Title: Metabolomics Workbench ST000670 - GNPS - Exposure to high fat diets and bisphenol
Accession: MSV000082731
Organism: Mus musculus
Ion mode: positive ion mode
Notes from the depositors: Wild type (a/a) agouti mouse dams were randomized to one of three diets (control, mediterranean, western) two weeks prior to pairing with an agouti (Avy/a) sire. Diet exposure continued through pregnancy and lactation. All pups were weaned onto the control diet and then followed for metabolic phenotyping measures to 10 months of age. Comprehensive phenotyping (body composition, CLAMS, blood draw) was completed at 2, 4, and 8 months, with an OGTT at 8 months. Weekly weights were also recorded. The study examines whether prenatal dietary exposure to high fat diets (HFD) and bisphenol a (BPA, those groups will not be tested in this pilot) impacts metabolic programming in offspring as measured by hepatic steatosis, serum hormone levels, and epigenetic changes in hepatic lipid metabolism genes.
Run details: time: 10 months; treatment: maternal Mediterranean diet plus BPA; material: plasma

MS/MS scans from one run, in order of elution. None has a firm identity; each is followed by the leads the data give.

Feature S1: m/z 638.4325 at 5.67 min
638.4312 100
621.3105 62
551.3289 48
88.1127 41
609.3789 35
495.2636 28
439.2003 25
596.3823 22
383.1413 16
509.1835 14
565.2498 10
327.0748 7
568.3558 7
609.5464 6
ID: Mass differences fit C3H6 to 596.3823. Small ions: 88.1127 C5H14N+.

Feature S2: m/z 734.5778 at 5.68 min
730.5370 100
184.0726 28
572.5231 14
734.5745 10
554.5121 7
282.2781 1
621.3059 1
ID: Best ion formula, uncertain: C40H80NO10+. A better scan would help confirm this. Some main peaks are unassigned, so the spectrum may be mixed.

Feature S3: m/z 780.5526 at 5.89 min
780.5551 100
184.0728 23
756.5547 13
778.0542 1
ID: C44H79NO8P+; most likely C44H78NO8P as [M+H]+. No structure assigned.
Peaks: 780.5551: C44H79NO8P+ (precursor) | 184.0728: C5H15NO4P+

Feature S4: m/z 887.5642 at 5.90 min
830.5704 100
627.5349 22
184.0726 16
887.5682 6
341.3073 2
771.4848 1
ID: Best ion formula, uncertain: C47H84O13P+.

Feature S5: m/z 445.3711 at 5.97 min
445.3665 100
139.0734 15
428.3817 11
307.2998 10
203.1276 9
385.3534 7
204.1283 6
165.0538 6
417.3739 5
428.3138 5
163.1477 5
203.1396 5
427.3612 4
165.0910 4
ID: The ion is C29H49O3+. A better scan would help confirm this.

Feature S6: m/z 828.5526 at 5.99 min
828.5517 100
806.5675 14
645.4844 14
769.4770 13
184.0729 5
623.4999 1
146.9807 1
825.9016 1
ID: Best ion formula, uncertain: C46H80NNaO8P+. Class: Glycerophospholipids.
Peaks: 828.5517: C46H80NNaO8P+ (precursor) | 769.4770: C43H71NaO8P+ (loss of C3H9N) | 146.9807: C2H5NaO4P+

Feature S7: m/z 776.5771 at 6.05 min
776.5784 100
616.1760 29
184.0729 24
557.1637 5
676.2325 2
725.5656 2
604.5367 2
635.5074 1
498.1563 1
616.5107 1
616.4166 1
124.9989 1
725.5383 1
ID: Best ion formula, uncertain: C42H83NO9P+. A better scan would help confirm this.

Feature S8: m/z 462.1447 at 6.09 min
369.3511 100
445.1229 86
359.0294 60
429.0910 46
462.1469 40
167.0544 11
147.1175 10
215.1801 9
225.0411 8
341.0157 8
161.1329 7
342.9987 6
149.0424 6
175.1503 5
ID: Reads as siloxane background ion.

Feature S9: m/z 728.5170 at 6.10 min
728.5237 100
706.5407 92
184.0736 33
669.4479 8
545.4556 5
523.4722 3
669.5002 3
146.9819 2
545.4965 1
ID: Best ion formula, uncertain: C38H76NNaO8P+. This ion alone may not settle the call.

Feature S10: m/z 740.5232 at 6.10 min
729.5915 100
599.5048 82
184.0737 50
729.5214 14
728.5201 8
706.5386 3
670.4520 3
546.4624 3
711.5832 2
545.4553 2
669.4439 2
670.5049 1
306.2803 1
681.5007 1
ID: The ion is C41H75NO8P+.
Peaks: 599.5048: C39H67O4+ | 184.0737: C5H15NO4P+

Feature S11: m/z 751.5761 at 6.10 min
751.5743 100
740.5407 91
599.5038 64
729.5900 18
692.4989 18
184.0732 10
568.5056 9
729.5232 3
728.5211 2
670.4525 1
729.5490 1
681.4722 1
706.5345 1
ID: The ion is C41H81N2NaO6P+.

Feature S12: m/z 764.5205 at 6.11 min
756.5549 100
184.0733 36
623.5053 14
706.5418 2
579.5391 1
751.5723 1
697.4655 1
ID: The ion is C43H75NO8P+. Some main peaks are unassigned, so the spectrum may be mixed.

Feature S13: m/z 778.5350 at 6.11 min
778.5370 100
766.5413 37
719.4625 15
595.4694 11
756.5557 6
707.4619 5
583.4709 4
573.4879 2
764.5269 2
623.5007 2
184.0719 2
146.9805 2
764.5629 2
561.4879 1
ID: Best ion formula, uncertain: C42H78NNaO8P+.

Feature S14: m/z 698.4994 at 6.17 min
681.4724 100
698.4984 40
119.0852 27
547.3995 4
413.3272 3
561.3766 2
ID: Best ion formula, uncertain: C42H68NO7+.
Peaks: 698.4984: C42H68NO7+ (precursor) | 681.4724: C42H65O7+ (loss of NH3) | 119.0852: C9H11+
Structure candidates for C42H64O7 [M+NH4]+, most likely first: CCCCCCCCCCCCCCCCCC(=O)OCC(O)C1OC(c2ccc(C)c(C)c2)OC2COC(c3ccc(C)c(C)c3)OC21 0.14 | none of these 0.86

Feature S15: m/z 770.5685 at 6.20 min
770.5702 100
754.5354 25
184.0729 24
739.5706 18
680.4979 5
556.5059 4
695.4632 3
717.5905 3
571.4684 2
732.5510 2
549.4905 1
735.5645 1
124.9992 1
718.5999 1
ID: Best ion formula, uncertain: C43H81NO8P+.
Peaks: 770.5702: C43H81NO8P+ (precursor) | 754.5354: C42H77NO8P+ (loss of CH4) | 732.5510: C40H79NO8P+ (loss of C3H2) | 680.4979: C39H71NO6P+ (loss of C4H10O2) | 571.4684: C37H63O4+ | 556.5059: C37H66NO2+ | 549.4905: C35H65O4+ | 184.0729: C5H15NO4P+

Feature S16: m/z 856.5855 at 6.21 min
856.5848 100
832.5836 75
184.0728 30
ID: Best ion formula, uncertain: C50H83NO8P+. A better scan would help confirm this.

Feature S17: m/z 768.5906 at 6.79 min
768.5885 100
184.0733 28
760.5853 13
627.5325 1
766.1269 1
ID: Probably PC O-36:4, C44H82NO7P, as [M+H]+.
Peaks: 768.5885: C44H83NO7P+ (precursor) | 627.5325: C41H71O4+ | 184.0733: C5H15NO4P+

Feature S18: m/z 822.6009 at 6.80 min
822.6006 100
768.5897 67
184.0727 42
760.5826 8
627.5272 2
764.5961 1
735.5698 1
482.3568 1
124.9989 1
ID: Best ion formula, uncertain: C47H85NO8P+.
Peaks: 822.6006: C47H85NO8P+ (precursor) | 768.5897: C44H83NO7P+ (loss of C3H2O) | 184.0727: C5H15NO4P+

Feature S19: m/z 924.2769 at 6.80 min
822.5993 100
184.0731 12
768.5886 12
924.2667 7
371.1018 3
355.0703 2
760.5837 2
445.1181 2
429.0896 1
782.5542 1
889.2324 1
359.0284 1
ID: Reads as siloxane background ion. A better scan would help confirm this.

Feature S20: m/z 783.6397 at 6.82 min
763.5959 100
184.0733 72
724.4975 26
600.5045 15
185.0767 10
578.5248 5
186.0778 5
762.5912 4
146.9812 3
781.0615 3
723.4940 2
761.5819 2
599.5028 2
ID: The ion is C45H88N2O6P+.

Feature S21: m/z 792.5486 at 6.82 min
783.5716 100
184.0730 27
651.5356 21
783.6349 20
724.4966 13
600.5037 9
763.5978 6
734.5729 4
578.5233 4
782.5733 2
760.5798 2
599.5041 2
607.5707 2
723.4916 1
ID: Best ion formula, uncertain: C45H79NO8P+. A better scan would help confirm this.

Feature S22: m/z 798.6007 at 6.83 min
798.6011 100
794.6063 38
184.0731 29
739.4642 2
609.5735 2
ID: Best ion formula, uncertain: C45H85NO8P+.

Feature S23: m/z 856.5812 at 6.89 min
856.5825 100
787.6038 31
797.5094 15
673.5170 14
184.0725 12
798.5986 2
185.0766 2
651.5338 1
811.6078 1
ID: The ion is C48H84NNaO8P+.
Peaks: 856.5825: C48H84NNaO8P+ (precursor) | 797.5094: C45H75NaO8P+ (loss of C3H9N)

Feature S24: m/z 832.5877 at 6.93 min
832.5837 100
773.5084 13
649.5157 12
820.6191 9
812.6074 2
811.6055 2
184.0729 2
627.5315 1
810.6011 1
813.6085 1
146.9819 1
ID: Probably PC 38:4, C46H84NO8P, as [M+Na]+. This ion alone may not settle the call.
Peaks: 832.5837: C46H84NNaO8P+ (precursor) | 773.5084: C43H75NaO8P+ (loss of C3H9N) | 146.9819: C2H5NaO4P+

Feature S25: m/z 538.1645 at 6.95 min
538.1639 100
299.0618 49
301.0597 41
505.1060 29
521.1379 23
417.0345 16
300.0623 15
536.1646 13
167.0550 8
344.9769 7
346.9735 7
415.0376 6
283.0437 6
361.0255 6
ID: Reads as siloxane background ion. A better scan would help confirm this.

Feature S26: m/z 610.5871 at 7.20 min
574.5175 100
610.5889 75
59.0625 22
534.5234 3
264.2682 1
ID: Reads as inorganic or metal-containing ion.

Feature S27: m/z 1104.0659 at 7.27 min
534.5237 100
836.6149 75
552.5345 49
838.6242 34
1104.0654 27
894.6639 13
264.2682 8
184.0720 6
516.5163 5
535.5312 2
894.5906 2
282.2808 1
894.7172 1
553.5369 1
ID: Best ion formula, uncertain: C70H139N2O6+. Some main peaks are unassigned, so the spectrum may be mixed.

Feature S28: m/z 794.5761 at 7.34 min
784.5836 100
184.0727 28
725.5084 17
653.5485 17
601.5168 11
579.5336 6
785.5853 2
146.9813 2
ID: Best ion formula, uncertain: C45H81NO8P+. A better scan would help confirm this.

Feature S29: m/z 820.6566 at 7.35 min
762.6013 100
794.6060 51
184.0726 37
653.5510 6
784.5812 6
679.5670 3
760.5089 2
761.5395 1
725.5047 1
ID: Best ion formula, uncertain: C44H91N3O8P+. This ion alone may not settle the call.
Peaks: 762.6013: C42H85NO8P+ (loss of C2H6N2)
